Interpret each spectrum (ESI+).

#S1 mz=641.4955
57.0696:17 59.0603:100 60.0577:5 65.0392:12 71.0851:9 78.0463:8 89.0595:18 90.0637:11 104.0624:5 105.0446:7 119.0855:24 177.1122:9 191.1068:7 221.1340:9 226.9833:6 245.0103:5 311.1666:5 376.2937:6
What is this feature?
Low-mass fragments fit 119.0855 C9H11+, 89.0595 C4H9O2+, 65.0392 C5H5+, 59.0603 C2H7N2+, 57.0696 C4H9+. Often a marker: 89.0595 (polyethylene glycol unit); isomers are possible. No formula scored well. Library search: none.

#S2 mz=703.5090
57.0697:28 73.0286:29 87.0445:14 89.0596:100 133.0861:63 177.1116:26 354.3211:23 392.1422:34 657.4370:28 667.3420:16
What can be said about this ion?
Low-mass fragments fit 133.0861 C6H13O3+, 89.0596 C4H9O2+, 87.0445 C4H7O2+, 73.0286 C3H5O2+, 57.0697 C4H9+. Often a marker: 133.0861 (polyethylene glycol unit), 89.0596 (polyethylene glycol unit); isomers are possible. No formula scored well. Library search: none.

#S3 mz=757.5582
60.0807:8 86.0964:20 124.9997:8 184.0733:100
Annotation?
Low-mass fragments fit 86.0964 C5H12N+, 60.0807 C3H10N+. No formula scored well. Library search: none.
